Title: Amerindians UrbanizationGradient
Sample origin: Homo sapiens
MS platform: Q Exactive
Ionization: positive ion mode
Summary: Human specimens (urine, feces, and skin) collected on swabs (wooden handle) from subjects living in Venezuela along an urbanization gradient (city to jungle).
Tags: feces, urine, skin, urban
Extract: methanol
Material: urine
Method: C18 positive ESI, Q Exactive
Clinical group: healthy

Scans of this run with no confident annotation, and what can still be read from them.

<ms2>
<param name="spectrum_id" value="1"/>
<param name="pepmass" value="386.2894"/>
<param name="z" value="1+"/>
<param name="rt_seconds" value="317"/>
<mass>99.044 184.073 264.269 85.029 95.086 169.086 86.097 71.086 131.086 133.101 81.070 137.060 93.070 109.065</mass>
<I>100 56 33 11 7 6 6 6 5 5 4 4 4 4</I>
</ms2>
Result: Low-mass fragments fit 131.086 C10H11+, 95.086 C7H11+, 86.097 C5H12N+, 85.029 C4H5O2+, 71.086 C5H11+. Formula: undetermined. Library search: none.

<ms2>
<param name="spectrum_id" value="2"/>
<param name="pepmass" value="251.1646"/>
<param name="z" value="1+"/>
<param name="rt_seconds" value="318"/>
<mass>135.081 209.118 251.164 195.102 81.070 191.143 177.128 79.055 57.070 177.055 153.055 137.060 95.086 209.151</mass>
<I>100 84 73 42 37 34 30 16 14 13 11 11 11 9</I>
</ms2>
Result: Ion C15H23O3+, likely [M+H]+ of C15H22O3; structure open. Confidence 0.86.
Peak assignments: 57.070 C4H9+ loss of C11H14O3; 79.055 C6H7+ loss of C9H16O3; 81.070 C6H9+ loss of C9H14O3; 95.086 C7H11+ loss of C8H12O3; 135.081 C9H11O+ loss of C6H12O2; 137.060 C8H9O2+ loss of C7H14O; 153.055 C8H9O3+ loss of C7H14; 177.128 C12H17O+ loss of C3H6O2; 191.143 C13H19O+ loss of C2H4O2; 195.102 C11H15O3+ loss of C4H8; 209.118 C12H17O3+ loss of C3H6; 251.164 precursor

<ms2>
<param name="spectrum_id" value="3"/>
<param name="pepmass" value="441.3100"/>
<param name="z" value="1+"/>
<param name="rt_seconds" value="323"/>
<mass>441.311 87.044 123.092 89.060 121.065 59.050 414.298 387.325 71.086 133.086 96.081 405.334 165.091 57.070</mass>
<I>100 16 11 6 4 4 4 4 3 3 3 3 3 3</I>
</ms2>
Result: Mass differences fit HCN to 414.298, HCl to 405.334. Low-mass fragments fit 123.092 C7H11N2+, 96.081 C6H10N+, 89.060 C4H9O2+, 87.044 C4H7O2+, 71.086 C5H11+, 59.050 C3H7O+, 57.070 C4H9+. Tentative formulas, best first: C20H46N2O6P+ (score 0.19, explains 90%); C22H41N4O5+ (score 0.09, explains 90%). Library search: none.

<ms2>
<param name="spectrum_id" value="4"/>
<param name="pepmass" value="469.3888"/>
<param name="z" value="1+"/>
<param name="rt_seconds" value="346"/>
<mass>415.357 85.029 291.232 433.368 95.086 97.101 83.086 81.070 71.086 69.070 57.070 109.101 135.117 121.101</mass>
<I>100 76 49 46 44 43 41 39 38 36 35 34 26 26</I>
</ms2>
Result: Mass differences fit 2 H2O to 433.368, 3 H2O to 415.357. Tentative formulas, best first: C28H53O5+ (score 0.81, explains 94%). The first would be C28H52O5 as [M+H]+. Under C28H53O5+: fragment formulas: 433.368 C28H49O3+, 415.357 C28H47O2+, 135.117 C10H15+, 121.101 C9H13+, 109.101 C8H13+, 97.101 C7H13+, 95.086 C7H11+, 85.029 C4H5O2+, 83.086 C6H11+, 81.070 C6H9+, 71.086 C5H11+, 69.070 C5H9+, 57.070 C4H9+. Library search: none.

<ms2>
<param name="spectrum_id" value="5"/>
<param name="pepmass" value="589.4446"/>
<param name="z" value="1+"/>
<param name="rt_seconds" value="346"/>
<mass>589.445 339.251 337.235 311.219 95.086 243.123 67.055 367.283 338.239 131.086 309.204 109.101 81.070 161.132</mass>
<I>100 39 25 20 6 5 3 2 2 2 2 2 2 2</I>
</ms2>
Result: Tentative composition C34H62NaO6+. Confidence 0.57.
Peak assignments: 67.055 C5H7+; 81.070 C6H9+; 95.086 C7H11+; 109.101 C8H13+; 131.086 C10H11+; 161.132 C12H17+; 243.123 C12H19O5+; 309.204 C16H30NaO4+; 311.219 C16H32NaO4+; 337.235 C18H34NaO4+; 589.445 precursor
Candidates for C34H62O6 [M+Na]+, with the chance of each: murisolinone, CCCCCCCCCCCC(O)C1CCC(C(O)CCCCCCCCCCC2CC(CC(C)=O)C(=O)O2)O1, p=0.11; something else, p=0.89

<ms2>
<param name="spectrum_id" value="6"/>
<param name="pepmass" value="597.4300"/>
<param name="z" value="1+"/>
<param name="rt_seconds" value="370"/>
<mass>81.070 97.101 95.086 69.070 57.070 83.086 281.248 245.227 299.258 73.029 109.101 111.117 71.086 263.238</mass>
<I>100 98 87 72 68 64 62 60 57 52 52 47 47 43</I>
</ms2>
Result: Low-mass fragments fit 111.117 C8H15+, 109.101 C8H13+, 97.101 C7H13+, 95.086 C7H11+, 83.086 C6H11+, 81.070 C6H9+, 73.029 C3H5O2+, 71.086 C5H11+, 69.070 C5H9+, 57.070 C4H9+. Formula: undetermined. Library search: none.

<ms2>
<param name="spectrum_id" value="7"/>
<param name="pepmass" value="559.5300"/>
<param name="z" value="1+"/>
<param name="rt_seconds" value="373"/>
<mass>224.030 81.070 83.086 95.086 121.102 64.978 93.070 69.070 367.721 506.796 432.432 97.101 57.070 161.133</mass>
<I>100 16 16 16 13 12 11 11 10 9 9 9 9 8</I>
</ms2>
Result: Low-mass fragments fit 161.133 C12H17+, 121.102 C9H13+, 97.101 C7H13+, 95.086 C7H11+, 93.070 C7H9+, 83.086 C6H11+, 81.070 C6H9+, 69.070 C5H9+, 57.070 C4H9+. Formula: undetermined. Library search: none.

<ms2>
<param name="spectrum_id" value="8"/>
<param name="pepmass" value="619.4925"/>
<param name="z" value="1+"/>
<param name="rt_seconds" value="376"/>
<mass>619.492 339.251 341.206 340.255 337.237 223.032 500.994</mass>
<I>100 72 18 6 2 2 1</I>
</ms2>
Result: Ion C36H68NaO6+, likely [2M+Na]+ of C18H34O3; structure open. Class: Fatty Acyls. Another ion of the same compound would help confirm this. Confidence 0.78.
Peak assignments: 339.251 C18H36NaO4+; 619.492 precursor

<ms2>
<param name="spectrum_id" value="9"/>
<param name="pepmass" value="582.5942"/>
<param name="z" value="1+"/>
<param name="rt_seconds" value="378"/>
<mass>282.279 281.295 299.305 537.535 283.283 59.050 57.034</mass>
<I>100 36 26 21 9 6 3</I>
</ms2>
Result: [M+NH4]+ of C36H72N2O2; a weak lead is N-[2-(hexadecanoylamino)ethyl]octadecanamide, CCCCCCCCCCCCCCCCCC(=O)NCCNC(=O)CCCCCCCCCCCCCCC or something close to it. Confidence 0.64.
Peak assignments: 59.050 C3H7O+; 281.295 C18H37N2+; 282.279 C18H36NO+; 299.305 C18H39N2O+; 537.535 C34H69N2O2+ loss of C2H7N
Candidates for C36H72N2O2 [M+NH4]+, with the chance of each: N-[2-(hexadecanoylamino)ethyl]octadecanamide, CCCCCCCCCCCCCCCCCC(=O)NCCNC(=O)CCCCCCCCCCCCCCC, p=0.64; something else, p=0.36

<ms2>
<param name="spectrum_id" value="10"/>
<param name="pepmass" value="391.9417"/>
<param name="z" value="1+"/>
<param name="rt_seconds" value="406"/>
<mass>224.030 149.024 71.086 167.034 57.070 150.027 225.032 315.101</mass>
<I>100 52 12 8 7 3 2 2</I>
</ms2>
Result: Low-mass fragments fit 71.086 C5H11+, 57.070 C4H9+. Formula: undetermined. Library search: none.

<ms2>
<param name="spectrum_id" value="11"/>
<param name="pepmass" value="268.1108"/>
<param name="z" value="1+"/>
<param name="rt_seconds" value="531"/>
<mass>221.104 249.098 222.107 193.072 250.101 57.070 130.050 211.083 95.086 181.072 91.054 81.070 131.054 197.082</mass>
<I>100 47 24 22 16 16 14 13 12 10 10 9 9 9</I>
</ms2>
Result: Low-mass fragments fit 95.086 C7H11+, 91.054 C7H7+, 81.070 C6H9+, 57.070 C4H9+. Formula: undetermined. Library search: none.

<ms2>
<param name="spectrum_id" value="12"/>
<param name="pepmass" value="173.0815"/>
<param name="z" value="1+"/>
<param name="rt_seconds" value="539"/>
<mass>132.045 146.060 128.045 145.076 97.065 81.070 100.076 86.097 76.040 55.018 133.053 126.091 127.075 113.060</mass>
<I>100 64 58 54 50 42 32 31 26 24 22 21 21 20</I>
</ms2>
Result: Mass differences fit CH2O2 to 127.075, C2H4O2 to 113.060. Low-mass fragments fit 145.076 C9H9N2+, 81.070 C6H9+, 55.018 C3H3O+. Formula: undetermined. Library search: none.
